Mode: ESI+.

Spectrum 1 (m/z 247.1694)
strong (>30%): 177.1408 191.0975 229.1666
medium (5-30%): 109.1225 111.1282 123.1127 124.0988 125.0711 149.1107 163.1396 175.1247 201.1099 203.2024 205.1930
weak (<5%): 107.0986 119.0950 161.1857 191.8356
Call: The ion is C16H23O2+. This scan alone may not settle the call. Much of the strong signal is not assigned to this ion. RT = 821 s

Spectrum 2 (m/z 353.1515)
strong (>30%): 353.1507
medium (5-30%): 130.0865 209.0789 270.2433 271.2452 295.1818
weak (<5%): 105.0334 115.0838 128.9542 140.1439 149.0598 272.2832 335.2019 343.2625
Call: Low-mass fragments fit 140.1439 C9H18N+, 130.0865 C6H12NO2+. RT = 828 s

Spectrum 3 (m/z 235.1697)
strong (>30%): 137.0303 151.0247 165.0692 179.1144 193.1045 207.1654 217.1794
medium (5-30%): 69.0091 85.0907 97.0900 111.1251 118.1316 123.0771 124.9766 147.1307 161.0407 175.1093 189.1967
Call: The ion is C15H23O2+. This scan alone may not settle the call. Much of the strong signal is not assigned to this ion. RT = 835 s

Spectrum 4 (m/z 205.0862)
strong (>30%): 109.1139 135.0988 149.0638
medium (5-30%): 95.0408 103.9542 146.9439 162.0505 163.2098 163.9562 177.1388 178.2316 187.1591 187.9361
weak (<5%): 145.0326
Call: Likely inorganic or metal-containing ion. This scan alone may not settle the call. RT = 838 s

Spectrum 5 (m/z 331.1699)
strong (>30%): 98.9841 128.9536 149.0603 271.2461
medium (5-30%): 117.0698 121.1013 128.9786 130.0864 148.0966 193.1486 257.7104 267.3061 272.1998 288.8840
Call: Low-mass fragments fit 148.0966 C6H14NO3+, 130.0864 C6H12NO2+, 121.1013 C9H13+, 117.0698 C9H9+. RT = 838 s

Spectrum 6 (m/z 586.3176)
strong (>30%): 135.0806 [C9H11O+] 191.1068 [C12H15O2+]
medium (5-30%): 107.0490 [C7H7O+] 325.1796 [C21H25O3+] 419.2220 [C27H31O4+]
weak (<5%): 161.0962 173.0963 267.1382 [C18H19O2+] 475.2484
Call: Tentatively CC(C)(c1ccc(O)cc1)c1ccc(OCC(O)COc2ccc(C(C)(C)c3ccc(OCC4CO4)cc3)cc2)cc1 (C36H40O6, [M+NH4]+). Class: Benzene and substituted derivatives. RT = 844 s.
Structure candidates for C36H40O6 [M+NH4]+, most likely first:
- CC(C)(c1ccc(O)cc1)c1ccc(OCC(O)COc2ccc(C(C)(C)c3ccc(OCC4CO4)cc3)cc2)cc1 (0.57)
- CC1(C)c2ccc(cc2)OCC(O)COc2ccc(cc2)C(C)(C)c2ccc(cc2)OCC(O)COc2ccc1cc2 (0.12)
- something else (0.31)

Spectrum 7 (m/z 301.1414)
strong (>30%): 301.1413 [C16H22NaO4+ precursor]
medium (5-30%): 187.1120 [C13H15O+]
weak (<5%): 96.9112 149.0600 [C9H9O2+] 177.8723 196.1788 237.9708 240.2323 245.0790 [C12H14NaO4+ loss of C4H8] 258.2568 282.9357 283.2071
Call: Ion formula probably C16H22NaO4+. RT = 845 s

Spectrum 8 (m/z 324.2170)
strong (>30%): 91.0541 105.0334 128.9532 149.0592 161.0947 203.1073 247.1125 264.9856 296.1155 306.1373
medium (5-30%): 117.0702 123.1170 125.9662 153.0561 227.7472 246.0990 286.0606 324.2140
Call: Ion formula probably C18H30NO4+. This scan alone may not settle the call. RT = 847 s

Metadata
Source: Homo sapiens
Acquired on: LTQ Orbitrap Velos
Preparation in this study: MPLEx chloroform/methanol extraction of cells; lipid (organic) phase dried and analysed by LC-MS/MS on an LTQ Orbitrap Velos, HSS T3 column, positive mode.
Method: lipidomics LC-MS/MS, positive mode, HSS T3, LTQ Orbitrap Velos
Material: primary lung fibroblasts
Treatment: mock infection (no virus)
Time: 24 h
Dataset: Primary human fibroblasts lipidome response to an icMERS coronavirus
